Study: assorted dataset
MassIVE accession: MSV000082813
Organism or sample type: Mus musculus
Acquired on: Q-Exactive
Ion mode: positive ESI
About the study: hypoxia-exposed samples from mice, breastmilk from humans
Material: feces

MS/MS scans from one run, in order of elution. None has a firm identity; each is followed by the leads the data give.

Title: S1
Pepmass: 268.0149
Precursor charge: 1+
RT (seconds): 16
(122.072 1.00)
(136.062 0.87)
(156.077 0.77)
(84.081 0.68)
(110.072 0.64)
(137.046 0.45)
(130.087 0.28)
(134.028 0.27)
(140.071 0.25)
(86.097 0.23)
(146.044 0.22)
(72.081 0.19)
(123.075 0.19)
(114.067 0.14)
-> Small ions: 137.046 C5H5N4O+.

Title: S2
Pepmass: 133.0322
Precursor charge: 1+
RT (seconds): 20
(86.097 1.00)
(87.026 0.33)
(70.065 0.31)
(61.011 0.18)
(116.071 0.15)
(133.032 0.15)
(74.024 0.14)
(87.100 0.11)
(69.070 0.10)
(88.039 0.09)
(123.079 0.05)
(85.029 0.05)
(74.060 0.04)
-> Precursor loses CH2O2 to 87.026. Small ions: 69.070 C5H9+.

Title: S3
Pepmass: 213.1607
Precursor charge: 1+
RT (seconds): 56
(86.097 1.00) "C5H12N+"
(72.081 0.78) "C4H10N+"
(84.081 0.47) "C5H10N+"
(70.066 0.31) "C4H8N+"
(149.941 0.31)
(116.071 0.24) "C5H10NO2+ (C6H11N lost)"
(141.001 0.21)
(110.072 0.19)
(172.952 0.15)
(121.065 0.13) "C8H9O+ (C3H12N2O lost)"
(196.098 0.12)
(158.027 0.12)
(84.960 0.12)
(131.930 0.12)
-> Ion formula probably C11H21N2O2+. Confidence 0.79.

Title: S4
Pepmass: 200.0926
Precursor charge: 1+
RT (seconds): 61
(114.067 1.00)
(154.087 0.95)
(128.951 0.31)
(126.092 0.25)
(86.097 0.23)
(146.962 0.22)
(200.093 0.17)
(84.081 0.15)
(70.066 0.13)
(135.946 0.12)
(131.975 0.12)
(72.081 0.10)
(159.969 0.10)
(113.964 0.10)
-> Ion formula C9H14NO4+; adduct and structure open.

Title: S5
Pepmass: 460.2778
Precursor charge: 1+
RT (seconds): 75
(86.097 1.00) "C5H12N+"
(72.081 0.82) "C4H10N+"
(196.145 0.21) "C10H18N3O+"
(214.156 0.20) "C10H20N3O2+"
(197.129 0.17) "C10H17N2O2+"
(173.129 0.14) "C8H17N2O2+"
(242.150 0.12) "C11H20N3O3+"
(201.124 0.12) "C9H17N2O3+"
(199.181 0.12) "C11H23N2O+"
(129.066 0.12) "C5H9N2O2+"
(84.045 0.10) "C4H6NO+"
(129.103 0.10) "C6H13N2O+"
(116.071 0.10) "C5H10NO2+"
(224.140 0.10) "C11H18N3O2+"
-> Likely formula C20H37N5O7 ([M+H]+, ion C20H38N5O7+). Confidence 0.90.

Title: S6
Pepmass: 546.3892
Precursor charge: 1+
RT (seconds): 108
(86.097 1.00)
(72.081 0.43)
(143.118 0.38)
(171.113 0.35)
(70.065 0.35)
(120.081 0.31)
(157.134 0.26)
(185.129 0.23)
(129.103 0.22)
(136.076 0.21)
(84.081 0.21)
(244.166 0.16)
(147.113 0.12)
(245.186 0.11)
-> Small ions: 171.113 C8H15N2O2+, 157.134 C8H17N2O+, 147.113 C6H15N2O2+, 143.118 C7H15N2O+, 136.076 C8H10NO+, 129.103 C6H13N2O+, 120.081 C8H10N+, 86.097 C5H12N+, 84.081 C5H10N+, 72.081 C4H10N+, 70.065 C4H8N+. Commonly read as 136.076 (tyrosine immonium), 120.081 (phenylalanine immonium), 86.097 (leucine or isoleucine immonium), though other structures fit.

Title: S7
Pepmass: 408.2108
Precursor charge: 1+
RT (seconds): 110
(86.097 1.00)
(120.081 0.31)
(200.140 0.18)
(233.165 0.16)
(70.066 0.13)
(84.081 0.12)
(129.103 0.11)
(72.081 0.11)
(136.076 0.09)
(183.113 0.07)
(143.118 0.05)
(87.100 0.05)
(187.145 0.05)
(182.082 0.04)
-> Small ions: 143.118 C7H15N2O+, 136.076 C8H10NO+, 129.103 C6H13N2O+, 120.081 C8H10N+, 86.097 C5H12N+, 84.081 C5H10N+, 72.081 C4H10N+, 70.066 C4H8N+. Commonly read as 120.081 (phenylalanine immonium), 86.097 (leucine or isoleucine immonium), though other structures fit. Tentative formulas, best first: C18H31N3NaO6+ 0.11.

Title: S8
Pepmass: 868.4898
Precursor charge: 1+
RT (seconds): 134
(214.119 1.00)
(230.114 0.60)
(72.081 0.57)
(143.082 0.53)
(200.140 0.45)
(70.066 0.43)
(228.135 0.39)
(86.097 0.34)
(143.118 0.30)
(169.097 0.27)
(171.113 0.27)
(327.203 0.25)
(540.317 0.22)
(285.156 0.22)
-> Small ions: 171.113 C8H15N2O2+, 169.097 C8H13N2O2+, 143.118 C7H15N2O+, 143.082 C6H11N2O2+, 86.097 C5H12N+, 72.081 C4H10N+, 70.066 C4H8N+. Commonly read as 86.097 (leucine or isoleucine immonium), 70.066 (proline immonium), though other structures fit.
